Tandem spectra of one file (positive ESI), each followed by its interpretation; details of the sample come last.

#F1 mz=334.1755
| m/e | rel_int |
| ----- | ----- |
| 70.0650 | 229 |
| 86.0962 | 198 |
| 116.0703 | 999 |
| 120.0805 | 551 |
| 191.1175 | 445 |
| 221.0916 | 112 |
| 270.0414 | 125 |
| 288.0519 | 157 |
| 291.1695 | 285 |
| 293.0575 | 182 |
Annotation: [M+H]+ of C17H23N3O4; a weak lead is Ala-Phe-Pro, CC(N)C(=O)NC(Cc1ccccc1)C(=O)N1CCCC1C(=O)O or something close to it. It comes off at 153 s.
Peak assignments: 70.0650 C4H8N+; 86.0962 C5H12N+; 116.0703 C5H10NO2+; 120.0805 C8H10N+; 191.1175 C11H15N2O+; 221.0916 C11H13N2O3+; 291.1695 C16H23N2O3+ (HNCO lost)
Structure candidates for C17H23N3O4 [M+H]+, most likely first: 0.60 Ala-Phe-Pro, CC(N)C(=O)NC(Cc1ccccc1)C(=O)N1CCCC1C(=O)O; 0.11 Phe-Ala-Pro, CC(NC(=O)C(N)Cc1ccccc1)C(=O)N1CCCC1C(=O)O; 0.29 none of these

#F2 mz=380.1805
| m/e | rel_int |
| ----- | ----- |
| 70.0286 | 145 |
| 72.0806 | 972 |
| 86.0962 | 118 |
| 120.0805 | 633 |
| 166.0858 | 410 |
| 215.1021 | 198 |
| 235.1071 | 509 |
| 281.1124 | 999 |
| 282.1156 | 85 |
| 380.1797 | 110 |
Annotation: [M+H]+ of C18H25N3O6; a weak lead is Val-Asp-Phe, CC(C)C(N)C(=O)NC(CC(=O)O)C(=O)NC(Cc1ccccc1)C(=O)O or something close to it. Likely class: Polypeptides. It comes off at 162 s.
Peak assignments: 70.0286 C3H4NO+; 72.0806 C4H10N+; 86.0962 C5H12N+; 120.0805 C8H10N+; 166.0858 C9H12NO2+; 215.1021 C9H15N2O4+; 235.1071 C12H15N2O3+; 281.1124 C13H17N2O5+ (C5H9NO lost); 380.1797 precursor
Structure candidates for C18H25N3O6 [M+H]+, most likely first: 0.54 Val-Asp-Phe, CC(C)C(N)C(=O)NC(CC(=O)O)C(=O)NC(Cc1ccccc1)C(=O)O; 0.46 none of these

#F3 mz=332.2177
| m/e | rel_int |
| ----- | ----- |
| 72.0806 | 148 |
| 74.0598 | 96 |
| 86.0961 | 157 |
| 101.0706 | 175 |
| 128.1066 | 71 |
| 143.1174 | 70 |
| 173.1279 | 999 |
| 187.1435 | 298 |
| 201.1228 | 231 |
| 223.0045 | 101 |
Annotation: Ion C15H30N3O5+, likely [M+H]+ of C15H29N3O5; structure open. It comes off at 131 s.
Peak assignments: 72.0806 C4H10N+; 74.0598 C3H8NO+; 86.0961 C5H12N+; 101.0706 C4H9N2O+; 128.1066 C7H14NO+; 143.1174 C7H15N2O+; 173.1279 C8H17N2O2+; 187.1435 C9H19N2O2+; 201.1228 C9H17N2O3+
Structure candidates for C15H29N3O5 [M+H]+, most likely first: 0.20 Thr-Val-Leu, CC(C)CC(NC(=O)C(NC(=O)C(N)C(C)O)C(C)C)C(=O)O; 0.14 Thr-Val-Ile, CCC(C)C(NC(=O)C(NC(=O)C(N)C(C)O)C(C)C)C(=O)O; 0.66 none of these

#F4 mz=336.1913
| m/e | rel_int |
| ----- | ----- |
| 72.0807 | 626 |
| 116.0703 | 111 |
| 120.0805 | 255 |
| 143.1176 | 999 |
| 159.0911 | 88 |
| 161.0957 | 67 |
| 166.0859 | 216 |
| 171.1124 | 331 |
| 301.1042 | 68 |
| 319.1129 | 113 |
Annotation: [M+H]+ of C17H25N3O4; a weak lead is Ala-Val-Phe, CC(N)C(=O)NC(C(=O)NC(Cc1ccccc1)C(=O)O)C(C)C or something close to it. Likely class: Polypeptides. It comes off at 167 s.
Peak assignments: 72.0807 C4H10N+; 116.0703 C5H10NO2+; 120.0805 C8H10N+; 143.1176 C7H15N2O+; 159.0911 C10H11N2+; 161.0957 C11H13O+; 166.0859 C9H12NO2+; 171.1124 C8H15N2O2+
Structure candidates for C17H25N3O4 [M+H]+, most likely first: 0.25 Ala-Val-Phe, CC(N)C(=O)NC(C(=O)NC(Cc1ccccc1)C(=O)O)C(C)C; 0.07 Val-Ala-Phe, CC(NC(=O)C(N)C(C)C)C(=O)NC(Cc1ccccc1)C(=O)O; 0.68 none of these

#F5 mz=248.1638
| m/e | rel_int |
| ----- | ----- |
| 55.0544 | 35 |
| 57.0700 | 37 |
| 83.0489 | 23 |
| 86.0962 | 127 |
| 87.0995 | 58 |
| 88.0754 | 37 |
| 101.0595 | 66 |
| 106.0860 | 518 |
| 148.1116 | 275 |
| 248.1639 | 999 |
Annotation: Ion formula probably C15H22NO2+. It comes off at 155 s.
Peak assignments: 55.0544 C4H7+; 57.0700 C4H9+; 83.0489 C5H7O+; 86.0962 C5H12N+; 88.0754 C4H10NO+; 101.0595 C5H9O2+; 106.0860 C4H12NO2+; 148.1116 C10H14N+; 248.1639 precursor

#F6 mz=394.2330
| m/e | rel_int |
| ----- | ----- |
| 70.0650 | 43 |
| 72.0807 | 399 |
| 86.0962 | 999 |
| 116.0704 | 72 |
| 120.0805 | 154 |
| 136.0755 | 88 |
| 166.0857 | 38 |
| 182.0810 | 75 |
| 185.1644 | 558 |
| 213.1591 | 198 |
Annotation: [M+H]+ of C20H31N3O5; a weak lead is Leu-Val-Tyr, CC(C)CC(N)C(=O)NC(C(=O)NC(Cc1ccc(O)cc1)C(=O)O)C(C)C or something close to it. Likely class: Polypeptides. It comes off at 155 s.
Peak assignments: 70.0650 C4H8N+; 72.0807 C4H10N+; 86.0962 C5H12N+; 116.0704 C5H10NO2+; 120.0805 C8H10N+; 136.0755 C8H10NO+; 182.0810 C9H12NO3+; 185.1644 C10H21N2O+; 213.1591 C11H21N2O2+
Structure candidates for C20H31N3O5 [M+H]+, most likely first: 0.23 Leu-Val-Tyr, CC(C)CC(N)C(=O)NC(C(=O)NC(Cc1ccc(O)cc1)C(=O)O)C(C)C; 0.12 Ile-Val-Tyr, CCC(C)C(N)C(=O)NC(C(=O)NC(Cc1ccc(O)cc1)C(=O)O)C(C)C; 0.65 none of these

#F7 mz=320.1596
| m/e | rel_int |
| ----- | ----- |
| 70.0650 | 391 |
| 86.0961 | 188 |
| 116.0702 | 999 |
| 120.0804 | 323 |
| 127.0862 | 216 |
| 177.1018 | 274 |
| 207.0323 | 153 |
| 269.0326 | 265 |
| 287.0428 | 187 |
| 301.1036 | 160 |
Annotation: Ion C16H22N3O4+, likely [M+H]+ of C16H21N3O4; structure open. Likely class: Carboxylic acids and derivatives. It comes off at 148 s.
Peak assignments: 70.0650 C4H8N+; 86.0961 C5H12N+; 116.0702 C5H10NO2+; 120.0804 C8H10N+; 127.0862 C6H11N2O+; 177.1018 C10H13N2O+
Structure candidates for C16H21N3O4 [M+H]+, most likely first: 0.31 Gly-Phe-Pro, NCC(=O)NC(Cc1ccccc1)C(=O)N1CCCC1C(=O)O; 0.26 Phe-Gly-Pro, NC(Cc1ccccc1)C(=O)NCC(=O)N1CCCC1C(=O)O; 0.06 Phe-Pro-Gly, NC(Cc1ccccc1)C(=O)N1CCCC1C(=O)NCC(=O)O; 0.05 Gly-Pro-Phe, NCC(=O)N1CCCC1C(=O)NC(Cc1ccccc1)C(=O)O; 0.32 none of these

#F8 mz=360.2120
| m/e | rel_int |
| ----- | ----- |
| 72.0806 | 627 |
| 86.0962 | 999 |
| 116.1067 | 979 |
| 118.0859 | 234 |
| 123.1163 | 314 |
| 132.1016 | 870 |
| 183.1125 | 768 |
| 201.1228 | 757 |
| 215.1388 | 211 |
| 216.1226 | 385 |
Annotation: [M+H]+ of C16H29N3O6; a weak lead is Glu-Val-Leu, CC(C)CC(NC(=O)C(NC(=O)C(N)CCC(=O)O)C(C)C)C(=O)O or something close to it. It comes off at 127 s.
Peak assignments: 72.0806 C4H10N+; 86.0962 C5H12N+; 116.1067 C6H14NO+; 118.0859 C5H12NO2+; 123.1163 C9H15+; 132.1016 C6H14NO2+; 183.1125 C9H15N2O2+; 201.1228 C9H17N2O3+; 215.1388 C10H19N2O3+; 216.1226 C10H18NO4+
Structure candidates for C16H29N3O6 [M+H]+, most likely first: 0.35 Glu-Val-Leu, CC(C)CC(NC(=O)C(NC(=O)C(N)CCC(=O)O)C(C)C)C(=O)O; 0.05 Glu-Val-Ile, CCC(C)C(NC(=O)C(NC(=O)C(N)CCC(=O)O)C(C)C)C(=O)O; 0.60 none of these

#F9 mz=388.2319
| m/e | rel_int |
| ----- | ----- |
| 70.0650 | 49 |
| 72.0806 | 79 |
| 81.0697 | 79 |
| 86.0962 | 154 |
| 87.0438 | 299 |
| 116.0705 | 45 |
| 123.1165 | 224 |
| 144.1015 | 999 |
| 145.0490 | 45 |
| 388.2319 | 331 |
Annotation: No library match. Formula candidates: C19H34NO7+, score 0.89. Assuming C19H34NO7+: fragment formulas: 145.0490 C6H9O4+, 123.1165 C9H15+, 87.0438 C4H7O2+, 81.0697 C6H9+. It comes off at 141 s.

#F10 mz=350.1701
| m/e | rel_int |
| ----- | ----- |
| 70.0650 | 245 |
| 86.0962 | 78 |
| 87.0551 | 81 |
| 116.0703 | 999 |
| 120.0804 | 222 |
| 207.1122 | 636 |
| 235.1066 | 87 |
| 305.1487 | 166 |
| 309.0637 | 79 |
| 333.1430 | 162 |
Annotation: Likely Ser-Phe-Pro, NC(CO)C(=O)NC(Cc1ccccc1)C(=O)N1CCCC1C(=O)O or a close isomer (C17H23N3O5, [M+H]+). Likely class: Carboxylic acids and derivatives. It comes off at 151 s.
Peak assignments: 70.0650 C4H8N+; 86.0962 C5H12N+; 87.0551 C3H7N2O+; 116.0703 C5H10NO2+; 120.0804 C8H10N+; 207.1122 C11H15N2O2+; 235.1066 C12H15N2O3+; 305.1487 C16H21N2O4+ (CH3NO lost); 333.1430 C17H21N2O5+ (NH3 lost)
Structure candidates for C17H23N3O5 [M+H]+, most likely first: 0.72 Ser-Phe-Pro, NC(CO)C(=O)NC(Cc1ccccc1)C(=O)N1CCCC1C(=O)O; 0.28 none of these

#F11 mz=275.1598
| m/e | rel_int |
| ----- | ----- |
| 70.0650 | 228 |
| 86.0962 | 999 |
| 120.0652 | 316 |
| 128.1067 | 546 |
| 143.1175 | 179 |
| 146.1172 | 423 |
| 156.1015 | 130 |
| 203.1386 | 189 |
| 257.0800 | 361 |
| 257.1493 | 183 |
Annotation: Ion formula probably C12H23N2O5+. Likely class: Carboxylic acids and derivatives. It comes off at 146 s.
Peak assignments: 70.0650 C4H8N+; 86.0962 C5H12N+; 120.0652 C4H10NO3+; 128.1067 C7H14NO+; 143.1175 C7H15N2O+; 146.1172 C7H16NO2+; 156.1015 C8H14NO2+; 203.1386 C9H19N2O3+ (C3H4O2 lost); 257.1493 C12H21N2O4+ (H2O lost)

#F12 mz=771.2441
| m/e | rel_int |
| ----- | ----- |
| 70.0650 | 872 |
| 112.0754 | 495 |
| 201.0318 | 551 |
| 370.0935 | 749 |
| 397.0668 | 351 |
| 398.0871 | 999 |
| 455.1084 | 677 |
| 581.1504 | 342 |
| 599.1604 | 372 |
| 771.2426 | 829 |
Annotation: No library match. No confident formula. Low-mass fragments fit 112.0754 C6H10NO+, 70.0650 C4H8N+. It comes off at 103 s.

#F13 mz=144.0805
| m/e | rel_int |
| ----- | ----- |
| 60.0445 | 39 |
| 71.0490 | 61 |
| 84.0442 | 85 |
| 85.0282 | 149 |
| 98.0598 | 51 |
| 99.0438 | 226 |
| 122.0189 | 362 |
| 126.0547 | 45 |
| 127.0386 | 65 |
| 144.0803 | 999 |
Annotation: Ion formula probably C10H10N+. This scan alone may not settle the call. It comes off at 97 s.

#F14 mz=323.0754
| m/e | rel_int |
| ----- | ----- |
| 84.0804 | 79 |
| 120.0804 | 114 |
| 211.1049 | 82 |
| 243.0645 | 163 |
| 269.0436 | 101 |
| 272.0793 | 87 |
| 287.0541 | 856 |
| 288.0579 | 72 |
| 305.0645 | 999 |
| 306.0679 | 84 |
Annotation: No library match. No confident formula. Neutral losses: H2O to 305.0645, 2 H2O to 287.0541, 3 H2O to 269.0436. Low-mass fragments fit 120.0804 C8H10N+, 84.0804 C5H10N+. It comes off at 140 s.

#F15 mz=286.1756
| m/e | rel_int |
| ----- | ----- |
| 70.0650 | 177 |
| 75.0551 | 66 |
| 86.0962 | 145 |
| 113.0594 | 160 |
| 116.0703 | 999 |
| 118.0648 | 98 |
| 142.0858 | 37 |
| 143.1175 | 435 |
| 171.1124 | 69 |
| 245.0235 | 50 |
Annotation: [M+H]+ of C13H23N3O4; a weak lead is Ala-Val-Pro, CC(N)C(=O)NC(C(=O)N1CCCC1C(=O)O)C(C)C or something close to it. Likely class: Carboxylic acids and derivatives. It comes off at 95 s.
Peak assignments: 70.0650 C4H8N+; 75.0551 C2H7N2O+; 86.0962 C5H12N+; 113.0594 C6H9O2+; 116.0703 C5H10NO2+; 118.0648 C8H8N+; 143.1175 C7H15N2O+; 171.1124 C8H15N2O2+
Structure candidates for C13H23N3O4 [M+H]+, most likely first: 0.41 Ala-Val-Pro, CC(N)C(=O)NC(C(=O)N1CCCC1C(=O)O)C(C)C; 0.04 Val-Ala-Pro, CC(NC(=O)C(N)C(C)C)C(=O)N1CCCC1C(=O)O; 0.04 CC(C)CC(N)C(=O)NCC(=O)N1CCCC1C(=O)O; 0.51 none of these

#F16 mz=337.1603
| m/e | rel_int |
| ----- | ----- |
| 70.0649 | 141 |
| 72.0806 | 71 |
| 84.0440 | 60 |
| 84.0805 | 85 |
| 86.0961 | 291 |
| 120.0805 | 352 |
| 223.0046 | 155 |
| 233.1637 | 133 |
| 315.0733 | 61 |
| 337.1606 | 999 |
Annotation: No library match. No confident formula. Low-mass fragments fit 120.0805 C8H10N+, 86.0961 C5H12N+, 84.0805 C5H10N+, 84.0440 C4H6NO+, 72.0806 C4H10N+, 70.0649 C4H8N+. It comes off at 133 s.

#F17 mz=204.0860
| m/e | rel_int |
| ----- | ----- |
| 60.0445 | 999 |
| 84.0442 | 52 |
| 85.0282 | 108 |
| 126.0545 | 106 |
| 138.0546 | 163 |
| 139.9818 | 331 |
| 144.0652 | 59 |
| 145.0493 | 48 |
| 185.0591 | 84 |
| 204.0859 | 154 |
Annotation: Ion formula probably C8H14NO5+. It comes off at 123 s.
Peak assignments: 60.0445 C2H6NO+; 84.0442 C4H6NO+; 85.0282 C4H5O2+; 126.0545 C6H8NO2+ (C2H6O3 lost); 138.0546 C7H8NO2+ (CH6O3 lost); 144.0652 C6H10NO3+ (C2H4O2 lost); 145.0493 C6H9O4+ (C2H5NO lost); 204.0859 precursor

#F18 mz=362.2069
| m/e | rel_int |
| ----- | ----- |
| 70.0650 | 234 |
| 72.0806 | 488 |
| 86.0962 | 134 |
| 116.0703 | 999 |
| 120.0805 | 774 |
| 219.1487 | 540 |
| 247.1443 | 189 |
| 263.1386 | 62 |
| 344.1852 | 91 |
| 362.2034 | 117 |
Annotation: [M+H]+ of C19H27N3O4; a weak lead is Val-Phe-Pro, CC(C)C(N)C(=O)NC(Cc1ccccc1)C(=O)N1CCCC1C(=O)O or something close to it. Likely class: Carboxylic acids and derivatives. It comes off at 170 s.
Peak assignments: 70.0650 C4H8N+; 72.0806 C4H10N+; 86.0962 C5H12N+; 116.0703 C5H10NO2+; 120.0805 C8H10N+; 219.1487 C13H19N2O+; 247.1443 C14H19N2O2+; 263.1386 C14H19N2O3+ (C5H9NO lost); 362.2034 precursor
Structure candidates for C19H27N3O4 [M+H]+, most likely first: 0.43 Val-Phe-Pro, CC(C)C(N)C(=O)NC(Cc1ccccc1)C(=O)N1CCCC1C(=O)O; 0.57 none of these

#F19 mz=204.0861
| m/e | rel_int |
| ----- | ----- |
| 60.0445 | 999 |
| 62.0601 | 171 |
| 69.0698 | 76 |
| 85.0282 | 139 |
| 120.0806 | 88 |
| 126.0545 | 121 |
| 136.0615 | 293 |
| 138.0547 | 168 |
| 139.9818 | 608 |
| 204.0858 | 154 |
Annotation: Ion formula probably C8H14NO5+. It comes off at 158 s.
Peak assignments: 60.0445 C2H6NO+; 62.0601 C2H8NO+; 69.0698 C5H9+; 85.0282 C4H5O2+; 126.0545 C6H8NO2+ (C2H6O3 lost); 138.0547 C7H8NO2+ (CH6O3 lost); 204.0858 precursor

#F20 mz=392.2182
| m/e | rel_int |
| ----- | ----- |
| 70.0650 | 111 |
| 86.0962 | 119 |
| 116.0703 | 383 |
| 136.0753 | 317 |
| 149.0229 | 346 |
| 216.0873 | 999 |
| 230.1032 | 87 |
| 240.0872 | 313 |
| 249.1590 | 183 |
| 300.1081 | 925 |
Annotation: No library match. No confident formula. Low-mass fragments fit 136.0753 C8H10NO+, 116.0703 C5H10NO2+, 86.0962 C5H12N+, 70.0650 C4H8N+. It comes off at 158 s.

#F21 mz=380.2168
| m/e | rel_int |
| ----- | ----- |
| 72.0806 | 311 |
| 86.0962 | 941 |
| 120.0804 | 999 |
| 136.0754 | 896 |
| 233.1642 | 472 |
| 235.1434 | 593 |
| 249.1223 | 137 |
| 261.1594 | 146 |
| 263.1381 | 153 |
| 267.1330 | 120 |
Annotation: [M+H]+ of C19H29N3O5; a weak lead is Leu-Phe-Thr, CC(C)CC(N)C(=O)NC(Cc1ccccc1)C(=O)NC(C(=O)O)C(C)O or something close to it. Likely class: Polypeptides. It comes off at 152 s.
Peak assignments: 72.0806 C4H10N+; 86.0962 C5H12N+; 120.0804 C8H10N+; 136.0754 C8H10NO+; 233.1642 C14H21N2O+; 235.1434 C13H19N2O2+; 249.1223 C13H17N2O3+; 261.1594 C15H21N2O2+; 263.1381 C14H19N2O3+; 267.1330 C13H19N2O4+
Structure candidates for C19H29N3O5 [M+H]+, most likely first: 0.22 Ile-Phe-Thr, CCC(C)C(N)C(=O)NC(Cc1ccccc1)C(=O)NC(C(=O)O)C(C)O; 0.19 Leu-Phe-Thr, CC(C)CC(N)C(=O)NC(Cc1ccccc1)C(=O)NC(C(=O)O)C(C)O; 0.59 none of these

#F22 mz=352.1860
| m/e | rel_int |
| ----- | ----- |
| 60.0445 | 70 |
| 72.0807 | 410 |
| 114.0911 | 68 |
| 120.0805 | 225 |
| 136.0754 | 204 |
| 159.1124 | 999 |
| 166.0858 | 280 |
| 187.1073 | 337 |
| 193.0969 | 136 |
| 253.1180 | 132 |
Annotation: [M+H]+ of C17H25N3O5; a weak lead is Val-Ser-Phe, CC(C)C(N)C(=O)NC(CO)C(=O)NC(Cc1ccccc1)C(=O)O or something close to it. Likely class: Polypeptides. It comes off at 164 s.
Peak assignments: 60.0445 C2H6NO+; 72.0807 C4H10N+; 114.0911 C6H12NO+; 120.0805 C8H10N+; 136.0754 C8H10NO+; 159.1124 C7H15N2O2+; 166.0858 C9H12NO2+; 187.1073 C8H15N2O3+; 193.0969 C10H13N2O2+; 253.1180 C12H17N2O4+ (C5H9NO lost)
Structure candidates for C17H25N3O5 [M+H]+, most likely first: 0.69 Val-Ser-Phe, CC(C)C(N)C(=O)NC(CO)C(=O)NC(Cc1ccccc1)C(=O)O; 0.04 Ser-Val-Phe, CC(C)C(NC(=O)C(N)CO)C(=O)NC(Cc1ccccc1)C(=O)O; 0.27 none of these

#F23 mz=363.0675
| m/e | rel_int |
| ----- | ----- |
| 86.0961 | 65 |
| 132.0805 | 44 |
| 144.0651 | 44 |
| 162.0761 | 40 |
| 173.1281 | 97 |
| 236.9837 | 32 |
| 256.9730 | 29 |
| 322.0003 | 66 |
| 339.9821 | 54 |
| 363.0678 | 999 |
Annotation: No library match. No confident formula. Low-mass fragments fit 162.0761 C6H12NO4+, 144.0651 C6H10NO3+, 132.0805 C9H10N+, 86.0961 C5H12N+. It comes off at 99 s.

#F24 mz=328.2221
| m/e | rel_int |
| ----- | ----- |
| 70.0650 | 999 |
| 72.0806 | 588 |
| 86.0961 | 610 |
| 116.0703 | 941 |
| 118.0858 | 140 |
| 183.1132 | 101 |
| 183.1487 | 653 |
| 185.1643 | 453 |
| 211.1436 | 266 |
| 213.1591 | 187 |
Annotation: [M+H]+ of C16H29N3O4; a weak lead is Leu-Val-Pro, CC(C)CC(N)C(=O)NC(C(=O)N1CCCC1C(=O)O)C(C)C or something close to it. Likely class: Carboxylic acids and derivatives. It comes off at 149 s.
Peak assignments: 70.0650 C4H8N+; 72.0806 C4H10N+; 86.0961 C5H12N+; 116.0703 C5H10NO2+; 118.0858 C5H12NO2+; 183.1132 C9H15N2O2+; 183.1487 C10H19N2O+; 185.1643 C10H21N2O+; 211.1436 C11H19N2O2+; 213.1591 C11H21N2O2+
Structure candidates for C16H29N3O4 [M+H]+, most likely first: 0.14 Ile-Val-Pro, CCC(C)C(N)C(=O)NC(C(=O)N1CCCC1C(=O)O)C(C)C; 0.06 Leu-Val-Pro, CC(C)CC(N)C(=O)NC(C(=O)N1CCCC1C(=O)O)C(C)C; 0.06 Val-Ile-Pro, CCC(C)C(NC(=O)C(N)C(C)C)C(=O)N1CCCC1C(=O)O; 0.74 none of these

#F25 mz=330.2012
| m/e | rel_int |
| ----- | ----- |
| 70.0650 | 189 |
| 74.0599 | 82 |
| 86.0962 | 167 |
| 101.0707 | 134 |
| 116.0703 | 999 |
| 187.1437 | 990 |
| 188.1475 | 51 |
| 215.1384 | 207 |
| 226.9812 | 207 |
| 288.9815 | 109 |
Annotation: Ion C15H28N3O5+, likely [M+H]+ of C15H27N3O5; structure open. Likely class: Carboxylic acids and derivatives. It comes off at 94 s.
Peak assignments: 70.0650 C4H8N+; 74.0599 C3H8NO+; 86.0962 C5H12N+; 101.0707 C4H9N2O+; 116.0703 C5H10NO2+; 187.1437 C9H19N2O2+; 215.1384 C10H19N2O3+
Structure candidates for C15H27N3O5 [M+H]+, most likely first: 0.17 Thr-Ile-Pro, CCC(C)C(NC(=O)C(N)C(C)O)C(=O)N1CCCC1C(=O)O; 0.09 Thr-Leu-Pro, CC(C)CC(NC(=O)C(N)C(C)O)C(=O)N1CCCC1C(=O)O; 0.74 none of these

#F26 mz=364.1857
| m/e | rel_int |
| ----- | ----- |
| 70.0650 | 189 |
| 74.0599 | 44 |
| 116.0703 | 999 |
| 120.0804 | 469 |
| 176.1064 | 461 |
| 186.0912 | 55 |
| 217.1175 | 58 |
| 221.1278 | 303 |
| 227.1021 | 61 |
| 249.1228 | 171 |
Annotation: Likely Phe-Thr-Pro, CC(O)C(NC(=O)C(N)Cc1ccccc1)C(=O)N1CCCC1C(=O)O or a close isomer (C18H25N3O5, [M+H]+). Likely class: Carboxylic acids and derivatives. It comes off at 128 s.
Peak assignments: 70.0650 C4H8N+; 74.0599 C3H8NO+; 116.0703 C5H10NO2+; 120.0804 C8H10N+; 176.1064 C11H14NO+; 186.0912 C12H12NO+; 217.1175 C9H17N2O4+; 221.1278 C12H17N2O2+; 227.1021 C10H15N2O4+; 249.1228 C13H17N2O3+
Structure candidates for C18H25N3O5 [M+H]+, most likely first: 0.74 Phe-Thr-Pro, CC(O)C(NC(=O)C(N)Cc1ccccc1)C(=O)N1CCCC1C(=O)O; 0.26 none of these

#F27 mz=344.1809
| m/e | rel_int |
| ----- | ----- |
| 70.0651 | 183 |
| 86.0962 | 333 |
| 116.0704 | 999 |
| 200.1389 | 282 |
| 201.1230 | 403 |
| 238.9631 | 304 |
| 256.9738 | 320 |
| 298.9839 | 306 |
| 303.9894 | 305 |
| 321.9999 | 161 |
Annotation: Ion C15H26N3O6+, likely [M+H]+ of C15H25N3O6; structure open. Likely class: Carboxylic acids and derivatives. It comes off at 111 s.
Peak assignments: 70.0651 C4H8N+; 86.0962 C5H12N+; 116.0704 C5H10NO2+; 200.1389 C9H18N3O2+; 201.1230 C9H17N2O3+
Structure candidates for C15H25N3O6 [M+H]+, most likely first: 0.21 Asp-Ile-Pro, CCC(C)C(NC(=O)C(N)CC(=O)O)C(=O)N1CCCC1C(=O)O; 0.11 Asp-Leu-Pro, CC(C)CC(NC(=O)C(N)CC(=O)O)C(=O)N1CCCC1C(=O)O; 0.10 Ile-Asp-Pro, CCC(C)C(N)C(=O)NC(CC(=O)O)C(=O)N1CCCC1C(=O)O; 0.05 Leu-Asp-Pro, CC(C)CC(N)C(=O)NC(CC(=O)O)C(=O)N1CCCC1C(=O)O; 0.05 Glu-Val-Pro, CC(C)C(NC(=O)C(N)CCC(=O)O)C(=O)N1CCCC1C(=O)O; 0.48 none of these

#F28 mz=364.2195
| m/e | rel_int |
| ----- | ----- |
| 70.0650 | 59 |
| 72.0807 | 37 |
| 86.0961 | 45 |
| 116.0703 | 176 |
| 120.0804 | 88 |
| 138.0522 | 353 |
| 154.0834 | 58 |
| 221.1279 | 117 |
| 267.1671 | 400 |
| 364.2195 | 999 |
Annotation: [M+Na]+ of C17H31N3O4; a weak lead is Ile-Ile-Pro, CCC(C)C(N)C(=O)NC(C(=O)N1CCCC1C(=O)O)C(C)CC or something close to it. Likely class: Carboxylic acids and derivatives. Another ion of the same compound would help confirm this. It comes off at 157 s.
Peak assignments: 70.0650 C4H8N+; 72.0807 C4H10N+; 86.0961 C5H12N+; 116.0703 C5H10NO2+; 120.0804 C8H10N+; 138.0522 C5H9NNaO2+; 154.0834 C6H13NNaO2+; 221.1279 C12H17N2O2+; 267.1671 C12H24N2NaO3+ (C5H7NO lost); 364.2195 precursor

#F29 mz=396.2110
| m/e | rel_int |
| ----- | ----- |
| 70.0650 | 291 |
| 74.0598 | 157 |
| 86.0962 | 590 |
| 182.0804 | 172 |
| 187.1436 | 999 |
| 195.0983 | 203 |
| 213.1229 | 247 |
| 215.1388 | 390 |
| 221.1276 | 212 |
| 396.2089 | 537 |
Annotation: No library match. No confident formula. Low-mass fragments fit 86.0962 C5H12N+, 74.0598 C3H8NO+, 70.0650 C4H8N+. It comes off at 141 s.

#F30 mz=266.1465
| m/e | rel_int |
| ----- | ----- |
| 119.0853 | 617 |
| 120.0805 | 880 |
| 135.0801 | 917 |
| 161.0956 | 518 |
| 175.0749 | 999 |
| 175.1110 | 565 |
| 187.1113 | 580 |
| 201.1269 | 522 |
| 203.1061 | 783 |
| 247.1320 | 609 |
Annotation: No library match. No confident formula. It comes off at 156 s.

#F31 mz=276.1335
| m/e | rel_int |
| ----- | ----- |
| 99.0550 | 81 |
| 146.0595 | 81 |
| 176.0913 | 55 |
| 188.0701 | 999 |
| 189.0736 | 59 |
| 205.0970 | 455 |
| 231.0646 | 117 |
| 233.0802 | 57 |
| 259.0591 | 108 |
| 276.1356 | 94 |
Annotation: Likely Alanyl-tryptophan, CC(N)C(=O)NC(Cc1c[nH]c2ccccc12)C(=O)O or a close isomer (C14H17N3O3, [M+H]+). Likely class: Carboxylic acids and derivatives. It comes off at 91 s.
Peak assignments: 99.0550 C4H7N2O+; 146.0595 C9H8NO+; 188.0701 C11H10NO2+ (C3H8N2O lost); 205.0970 C11H13N2O2+ (C3H5NO lost); 276.1356 precursor
Structure candidates for C14H17N3O3 [M+H]+, most likely first: 0.72 Alanyl-tryptophan, CC(N)C(=O)NC(Cc1c[nH]c2ccccc12)C(=O)O; 0.28 none of these

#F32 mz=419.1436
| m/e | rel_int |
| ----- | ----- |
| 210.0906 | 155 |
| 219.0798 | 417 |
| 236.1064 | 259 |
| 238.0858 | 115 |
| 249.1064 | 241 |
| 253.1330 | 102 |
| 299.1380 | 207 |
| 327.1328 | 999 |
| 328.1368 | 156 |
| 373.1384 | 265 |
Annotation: Ion C20H23N2O8+, likely [M+H]+ of C20H22N2O8; structure open. Likely class: Carboxylic acids and derivatives. It comes off at 142 s.
Peak assignments: 210.0906 C14H12NO+; 219.0798 C16H11O+; 236.1064 C16H14NO+; 238.0858 C15H12NO2+; 253.1330 C16H17N2O+; 299.1380 C17H19N2O3+; 327.1328 C18H19N2O4+ (C2H4O4 lost); 373.1384 C19H21N2O6+ (CH2O2 lost)

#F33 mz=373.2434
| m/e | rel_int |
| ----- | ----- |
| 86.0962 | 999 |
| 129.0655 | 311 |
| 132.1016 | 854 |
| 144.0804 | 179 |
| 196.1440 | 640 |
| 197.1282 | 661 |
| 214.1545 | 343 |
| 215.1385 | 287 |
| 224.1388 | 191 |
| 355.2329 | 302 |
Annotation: [M+H]+ of C17H32N4O5; a weak lead is Gln-Leu-Ile, CCC(C)C(NC(=O)C(CC(C)C)NC(=O)C(N)CCC(N)=O)C(=O)O or something close to it. It comes off at 168 s.
Peak assignments: 86.0962 C5H12N+; 129.0655 C5H9N2O2+; 132.1016 C6H14NO2+; 144.0804 C10H10N+; 196.1440 C10H18N3O+; 197.1282 C10H17N2O2+; 214.1545 C10H20N3O2+; 215.1385 C10H19N2O3+; 224.1388 C11H18N3O2+; 355.2329 C17H31N4O4+ (H2O lost)
Structure candidates for C17H32N4O5 [M+H]+, most likely first: 0.08 Gln-Ile-Leu, CCC(C)C(NC(=O)C(N)CCC(N)=O)C(=O)NC(CC(C)C)C(=O)O; 0.05 Gln-Leu-Ile, CCC(C)C(NC(=O)C(CC(C)C)NC(=O)C(N)CCC(N)=O)C(=O)O; 0.05 Gln-Leu-Leu, CC(C)CC(NC(=O)C(CC(C)C)NC(=O)C(N)CCC(N)=O)C(=O)O; 0.82 none of these

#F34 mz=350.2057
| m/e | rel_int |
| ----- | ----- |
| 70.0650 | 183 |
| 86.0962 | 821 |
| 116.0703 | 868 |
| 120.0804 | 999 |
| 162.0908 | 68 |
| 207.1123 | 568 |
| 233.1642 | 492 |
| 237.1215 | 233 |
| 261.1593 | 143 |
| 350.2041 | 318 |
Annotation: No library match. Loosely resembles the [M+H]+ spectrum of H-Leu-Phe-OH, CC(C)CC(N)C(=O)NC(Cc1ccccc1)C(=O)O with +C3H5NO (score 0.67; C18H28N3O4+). Formula candidates: C18H28N3O4+, score 0.13. Low-mass fragments fit 120.0804 C8H10N+, 116.0703 C5H10NO2+, 86.0962 C5H12N+, 70.0650 C4H8N+. It comes off at 156 s.

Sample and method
Sample origin: Alternaria
MS platform: Q Exactive
Sample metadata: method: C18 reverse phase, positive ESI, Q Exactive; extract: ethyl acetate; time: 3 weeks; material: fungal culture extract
Dataset: Chemical and Genetic Fungal Diversity
